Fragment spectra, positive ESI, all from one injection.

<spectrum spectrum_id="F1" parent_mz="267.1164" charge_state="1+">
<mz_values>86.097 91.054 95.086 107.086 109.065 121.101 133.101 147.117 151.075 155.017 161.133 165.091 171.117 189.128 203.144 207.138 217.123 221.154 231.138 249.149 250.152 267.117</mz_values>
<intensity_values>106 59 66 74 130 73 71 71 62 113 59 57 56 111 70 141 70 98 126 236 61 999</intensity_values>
<ion>"C5H12N+" "C7H7+" "C7H11+" "C8H11+" "C7H9O+" "C9H13+" "C10H13+" "C11H15+" "C9H11O2+" "C7H7O2S+" "C12H17+" "C10H13O2+" "C13H15+" "C13H17O+" "" "C13H19O2+" "" "" "" "" "" "C13H19N2O2S+ (precursor)"</ion>
</spectrum>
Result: Likely formula C13H18N2O2S ([M+H]+, ion C13H19N2O2S+). This scan alone may not settle the call. (p = 0.91). Observed at 8.0 min.
Chance of each structure for C13H18N2O2S [M+H]+: Cc1ccc(S(=O)(=O)N=CN2CCCCC2)cc1: 12% | other: 88%

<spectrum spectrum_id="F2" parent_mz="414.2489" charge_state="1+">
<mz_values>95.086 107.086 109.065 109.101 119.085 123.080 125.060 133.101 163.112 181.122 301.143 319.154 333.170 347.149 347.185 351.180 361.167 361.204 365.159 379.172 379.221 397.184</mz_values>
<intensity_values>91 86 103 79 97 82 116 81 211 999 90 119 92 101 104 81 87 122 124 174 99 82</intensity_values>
<ion>"C7H11+" "C8H11+" "C7H9O+" "C8H13+" "C9H11+" "C8H11O+" "C7H9O2+" "C10H13+" "C11H15O+" "C11H17O2+" "C18H21O4+" "C18H23O5+" "C19H25O5+" "" "C20H27O5+" "C19H27O6+" "" "" "" "" "" ""</ion>
</spectrum>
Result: Likely formula C21H32O7 ([M+NH4]+, ion C21H36NO7+). (p = 0.90). Observed at 7.7 min.

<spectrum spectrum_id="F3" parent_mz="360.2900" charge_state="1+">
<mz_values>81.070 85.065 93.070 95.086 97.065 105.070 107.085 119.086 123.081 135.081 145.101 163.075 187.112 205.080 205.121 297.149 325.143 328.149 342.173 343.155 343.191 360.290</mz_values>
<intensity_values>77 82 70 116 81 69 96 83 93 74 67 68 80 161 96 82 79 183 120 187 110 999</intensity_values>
<ion>"C6H9+" "C5H9O+" "C7H9+" "C7H11+" "C6H9O+" "C8H9+" "C8H11+" "C9H11+" "C8H11O+" "C9H11O+" "C11H13+" "C10H11O2+" "C13H15O+" "" "" "" "" "" "" "" "" "C23H38NO2+ (precursor)"</ion>
</spectrum>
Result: Tentative composition C23H38NO2+. (p = 0.52). Observed at 7.9 min.

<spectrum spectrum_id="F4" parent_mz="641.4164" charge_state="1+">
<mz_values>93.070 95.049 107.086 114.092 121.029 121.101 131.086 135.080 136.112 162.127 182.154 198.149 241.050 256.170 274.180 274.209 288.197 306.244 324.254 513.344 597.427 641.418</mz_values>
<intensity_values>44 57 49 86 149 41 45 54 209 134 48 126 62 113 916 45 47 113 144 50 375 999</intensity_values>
<ion>"C7H9+" "C6H7O+" "C8H11+" "C6H12NO+" "C7H5O2+" "C9H13+" "C10H11+" "C9H11O+" "C9H14N+" "C11H16N+" "C11H20NO+" "C11H20NO2+" "C14H9O4+" "C17H22NO+" "C17H24NO2+" "" "" "C19H32NO2+" "C19H34NO3+" "" "C36H57N2O5+" "C37H57N2O7+ (precursor)"</ion>
</spectrum>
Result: Tentative composition C37H57N2O7+. (p = 0.88). Observed at 7.7 min.

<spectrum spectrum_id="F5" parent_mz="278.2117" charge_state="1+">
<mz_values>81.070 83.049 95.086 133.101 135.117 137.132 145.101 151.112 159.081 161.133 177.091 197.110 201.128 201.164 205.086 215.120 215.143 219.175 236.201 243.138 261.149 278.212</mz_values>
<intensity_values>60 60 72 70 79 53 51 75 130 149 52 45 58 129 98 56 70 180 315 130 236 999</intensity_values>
<ion>"C6H9+" "C5H7O+" "C7H11+" "C10H13+" "C10H15+" "C10H17+" "C11H13+" "C10H15O+" "" "C12H17+" "C11H13O2+" "" "C14H17O+" "C15H21+" "" "" "C15H19O+" "C15H23O+" "C15H26NO+" "" "" "C17H28NO2+ (precursor)"</ion>
</spectrum>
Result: Likely formula C17H27NO2 ([M+H]+, ion C17H28NO2+). (p = 0.88). Observed at 7.9 min.

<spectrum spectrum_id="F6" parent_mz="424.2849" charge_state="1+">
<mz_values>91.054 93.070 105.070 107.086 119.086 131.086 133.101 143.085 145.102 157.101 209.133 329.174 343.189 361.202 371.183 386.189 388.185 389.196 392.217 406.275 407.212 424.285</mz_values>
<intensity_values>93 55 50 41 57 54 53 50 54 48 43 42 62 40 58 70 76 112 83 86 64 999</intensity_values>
<ion>"C7H7+" "C7H9+" "C8H9+" "C8H11+" "C9H11+" "C10H11+" "C10H13+" "C11H11+" "C11H13+" "C12H13+" "C16H17+" "" "" "" "" "" "" "" "" "C27H36NO2+" "" "C27H38NO3+ (precursor)"</ion>
</spectrum>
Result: Tentative composition C27H38NO3+. (p = 0.52). Observed at 7.9 min.

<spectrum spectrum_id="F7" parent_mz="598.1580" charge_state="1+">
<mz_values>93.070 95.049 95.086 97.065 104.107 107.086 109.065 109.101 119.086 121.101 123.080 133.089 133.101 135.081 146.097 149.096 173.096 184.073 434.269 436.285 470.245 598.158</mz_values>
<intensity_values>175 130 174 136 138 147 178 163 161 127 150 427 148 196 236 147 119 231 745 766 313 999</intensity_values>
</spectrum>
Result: Small ions: 149.096 C10H13O+, 146.097 C10H12N+, 135.081 C9H11O+, 133.101 C10H13+, 123.080 C8H11O+, 121.101 C9H13+, 119.086 C9H11+, 109.101 C8H13+, 109.065 C7H9O+, 107.086 C8H11+, 104.107 C5H14NO+, 97.065 C6H9O+, 95.086 C7H11+, 95.049 C6H7O+, 93.070 C7H9+. Formula: undetermined. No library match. Observed at 7.8 min.

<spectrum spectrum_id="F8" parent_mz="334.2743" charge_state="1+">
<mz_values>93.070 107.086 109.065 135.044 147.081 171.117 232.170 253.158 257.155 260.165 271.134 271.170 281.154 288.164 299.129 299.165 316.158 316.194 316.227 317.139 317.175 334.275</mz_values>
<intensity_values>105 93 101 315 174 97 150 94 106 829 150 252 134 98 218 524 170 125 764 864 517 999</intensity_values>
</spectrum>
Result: Tentative composition C21H36NO2+. Much of the strong signal is not assigned to this ion. Observed at 7.7 min.

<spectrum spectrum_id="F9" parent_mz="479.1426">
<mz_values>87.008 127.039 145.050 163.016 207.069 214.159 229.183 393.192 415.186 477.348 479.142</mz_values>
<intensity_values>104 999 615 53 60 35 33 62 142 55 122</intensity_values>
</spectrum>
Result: Small ions: 145.050 C6H9O4+, 127.039 C6H7O3+, 87.008 C3H3O3+. Ranked ion formulas (unconfirmed): C20H28KN2O9+ 0.09. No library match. Observed at 7.8 min.

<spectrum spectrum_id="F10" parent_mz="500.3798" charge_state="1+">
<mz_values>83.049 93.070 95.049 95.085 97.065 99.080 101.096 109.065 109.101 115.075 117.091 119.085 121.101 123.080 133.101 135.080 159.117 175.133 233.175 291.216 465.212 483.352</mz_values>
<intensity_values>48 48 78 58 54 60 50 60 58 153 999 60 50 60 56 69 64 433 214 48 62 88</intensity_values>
<ion>"C5H7O+" "C7H9+" "C6H7O+" "C7H11+" "C6H9O+" "C6H11O+" "C6H13O+" "C7H9O+" "C8H13+" "C6H11O2+" "C6H13O2+" "C9H11+" "C9H13+" "C8H11O+" "C10H13+" "C9H11O+" "C12H15+" "C9H19O3+" "C12H25O4+" "" "" ""</ion>
</spectrum>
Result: Likely PPG (8), CC(O)COC(C)COC(C)COC(C)COC(C)COC(C)COC(C)COC(C)CO (C24H50O9, [M+NH4]+). Likely class: Organooxygen compounds. (p = 0.71). Observed at 7.7 min.
Chance of each structure for C24H50O9 [M+NH4]+: PPG (8), CC(O)COC(C)COC(C)COC(C)COC(C)COC(C)COC(C)COC(C)CO: 71% | OCCCOCCCOCCCOCCCOCCCOCCCOCCCOCCCO: 5% | CC(O)COC(C)COC(C)COC(C)COCC(C)OCC(C)OCC(C)OCC(C)O: 4% | other: 20%

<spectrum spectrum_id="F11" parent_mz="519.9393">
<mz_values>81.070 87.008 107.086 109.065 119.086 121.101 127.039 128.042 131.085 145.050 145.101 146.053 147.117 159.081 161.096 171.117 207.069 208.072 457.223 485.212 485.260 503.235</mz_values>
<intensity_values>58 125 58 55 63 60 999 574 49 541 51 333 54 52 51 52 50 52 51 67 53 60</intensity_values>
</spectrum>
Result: Small ions: 171.117 C13H15+, 147.117 C11H15+, 145.101 C11H13+, 145.050 C6H9O4+, 127.039 C6H7O3+, 121.101 C9H13+, 119.086 C9H11+, 109.065 C7H9O+, 107.086 C8H11+, 87.008 C3H3O3+, 81.070 C6H9+. Formula: undetermined. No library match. Observed at 8.0 min.

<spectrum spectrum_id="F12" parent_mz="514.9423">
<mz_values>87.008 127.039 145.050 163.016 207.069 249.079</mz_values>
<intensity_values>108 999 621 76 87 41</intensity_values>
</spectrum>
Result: Small ions: 145.050 C6H9O4+, 127.039 C6H7O3+, 87.008 C3H3O3+. Formula: undetermined. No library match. Observed at 7.9 min.

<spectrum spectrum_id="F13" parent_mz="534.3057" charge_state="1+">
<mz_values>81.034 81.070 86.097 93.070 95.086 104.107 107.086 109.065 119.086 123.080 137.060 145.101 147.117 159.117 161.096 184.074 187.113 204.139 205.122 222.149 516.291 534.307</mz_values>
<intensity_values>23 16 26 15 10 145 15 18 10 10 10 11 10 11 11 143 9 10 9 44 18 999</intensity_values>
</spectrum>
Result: Ranked ion formulas (unconfirmed): C29H44NO8+ 0.87. Under C29H44NO8+: assigned ions: 222.149 C13H20NO2+, 205.122 C13H17O2+, 204.139 C13H18NO+, 187.113 C13H15O+, 161.096 C11H13O+, 159.117 C12H15+, 147.117 C11H15+, 145.101 C11H13+, 137.060 C8H9O2+, 123.080 C8H11O+, 119.086 C9H11+, 109.065 C7H9O+, 107.086 C8H11+, 104.107 C5H14NO+, 95.086 C7H11+, 93.070 C7H9+, 86.097 C5H12N+, 81.070 C6H9+, 81.034 C5H5O+. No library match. Observed at 7.8 min.

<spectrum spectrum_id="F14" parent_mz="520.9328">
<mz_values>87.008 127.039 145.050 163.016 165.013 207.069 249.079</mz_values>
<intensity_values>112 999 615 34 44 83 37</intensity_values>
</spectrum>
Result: Small ions: 145.050 C6H9O4+, 127.039 C6H7O3+, 87.008 C3H3O3+. Formula: undetermined. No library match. Observed at 7.9 min.

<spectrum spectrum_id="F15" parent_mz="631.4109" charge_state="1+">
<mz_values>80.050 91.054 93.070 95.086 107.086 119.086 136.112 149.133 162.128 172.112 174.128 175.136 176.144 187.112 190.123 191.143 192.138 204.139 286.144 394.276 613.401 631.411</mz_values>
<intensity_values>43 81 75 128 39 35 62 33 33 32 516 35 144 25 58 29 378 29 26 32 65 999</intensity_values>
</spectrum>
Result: Mass differences fit H2O to 613.401. Ranked ion formulas (unconfirmed): C39H55N2O5+ 0.76. If right, neutral C39H54N2O5, [M+H]+. Under C39H55N2O5+: peaks explained: 613.401 C39H53N2O4+, 286.144 C17H20NO3+, 204.139 C13H18NO+, 192.138 C12H18NO+, 191.143 C13H19O+, 190.123 C12H16NO+, 187.112 C13H15O+, 176.144 C12H18N+, 174.128 C12H16N+, 172.112 C12H14N+, 162.128 C11H16N+, 149.133 C11H17+, 136.112 C9H14N+, 119.086 C9H11+, 107.086 C8H11+, 95.086 C7H11+, 93.070 C7H9+, 91.054 C7H7+, 80.050 C5H6N+. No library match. Observed at 7.8 min.

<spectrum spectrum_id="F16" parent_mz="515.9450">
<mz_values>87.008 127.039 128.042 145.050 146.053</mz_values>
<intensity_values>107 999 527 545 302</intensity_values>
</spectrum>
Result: Small ions: 145.050 C6H9O4+, 127.039 C6H7O3+, 87.008 C3H3O3+. Formula: undetermined. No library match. Observed at 7.8 min.

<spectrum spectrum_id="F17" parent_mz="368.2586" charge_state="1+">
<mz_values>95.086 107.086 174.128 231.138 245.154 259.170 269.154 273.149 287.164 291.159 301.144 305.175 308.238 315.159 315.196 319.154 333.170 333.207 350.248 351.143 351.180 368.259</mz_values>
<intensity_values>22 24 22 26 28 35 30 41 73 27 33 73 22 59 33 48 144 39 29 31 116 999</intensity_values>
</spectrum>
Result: Mass differences fit H2O to 350.248, C2H4O2 to 308.238. Small ions: 174.128 C12H16N+, 107.086 C8H11+, 95.086 C7H11+. Formula: undetermined. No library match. Observed at 7.7 min.

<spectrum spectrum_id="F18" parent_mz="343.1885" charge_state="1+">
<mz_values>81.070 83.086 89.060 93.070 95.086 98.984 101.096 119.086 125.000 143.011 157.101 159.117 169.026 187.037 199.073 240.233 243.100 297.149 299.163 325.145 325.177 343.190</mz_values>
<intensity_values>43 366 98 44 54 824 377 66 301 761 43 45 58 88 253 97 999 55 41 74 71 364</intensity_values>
<ion>"C6H9+" "C6H11+" "C4H9O2+" "C7H9+" "C7H11+" "H4O4P+" "C6H13O+" "C9H11+" "C2H6O4P+" "C2H8O5P+" "C12H13+" "C12H15+" "C4H10O5P+" "C4H12O6P+" "C6H16O5P+" "" "C8H20O6P+" "" "C12H28O6P+" "" "C14H30O6P+" "C14H32O7P+ (precursor)"</ion>
</spectrum>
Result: Tentatively bis(2-butoxyethyl) 2-hydroxyethyl phosphate, CCCCOCCOP(=O)(OCCO)OCCOCCCC (C14H31O7P, [M+H]+). Likely class: Organic phosphoric acids and derivatives. (p = 0.61). Observed at 8.1 min.
Chance of each structure for C14H31O7P [M+H]+: bis(2-butoxyethyl) 2-hydroxyethyl phosphate, CCCCOCCOP(=O)(OCCO)OCCOCCCC: 61% | CCCCOCCOCCOP(=O)(O)OCCOCCCC (in silico): 5% | other: 34%

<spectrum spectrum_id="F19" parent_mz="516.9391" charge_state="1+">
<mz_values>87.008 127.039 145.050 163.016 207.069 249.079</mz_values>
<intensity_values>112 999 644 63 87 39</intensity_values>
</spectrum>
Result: Small ions: 145.050 C6H9O4+, 127.039 C6H7O3+, 87.008 C3H3O3+. Formula: undetermined. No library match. Observed at 7.9 min.

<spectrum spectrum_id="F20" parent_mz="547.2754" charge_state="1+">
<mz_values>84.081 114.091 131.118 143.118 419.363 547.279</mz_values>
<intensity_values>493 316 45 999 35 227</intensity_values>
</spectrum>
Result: Small ions: 143.118 C7H15N2O+, 114.091 C6H12NO+, 84.081 C5H10N+. Formula: undetermined. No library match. Observed at 8.0 min.

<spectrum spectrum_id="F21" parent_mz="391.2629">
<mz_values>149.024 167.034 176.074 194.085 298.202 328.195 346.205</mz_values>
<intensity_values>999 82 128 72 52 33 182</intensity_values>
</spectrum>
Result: Mass differences fit C2H7N to 346.205. Ranked ion formulas (unconfirmed): C19H39N2O4S+ 0.86. If right, neutral C19H38N2O4S, [M+H]+. Under C19H39N2O4S+: main product ions: 346.205 C17H32NO4S+, 298.202 C16H28NO4+, 194.085 C7H16NO3S+, 176.074 C7H14NO2S+, 167.034 C8H7O4+, 149.024 C8H5O3+. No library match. Observed at 8.0 min.

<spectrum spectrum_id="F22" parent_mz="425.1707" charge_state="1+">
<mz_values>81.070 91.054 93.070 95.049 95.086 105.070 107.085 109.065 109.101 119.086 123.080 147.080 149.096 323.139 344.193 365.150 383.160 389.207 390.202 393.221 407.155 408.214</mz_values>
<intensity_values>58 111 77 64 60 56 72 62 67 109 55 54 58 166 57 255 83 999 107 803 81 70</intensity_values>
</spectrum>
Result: Ion formula C23H25N2O6+; adduct and structure open. This scan alone may not settle the call. Much of the strong signal is not assigned to this ion. Observed at 7.7 min.

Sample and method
Source given for the study: Ocean Environmental Samples
Acquired on: Q Exactive
Method: Q Exactive LC-MS
Title: 220420 PlumesBlooms EnvMetabOrbi
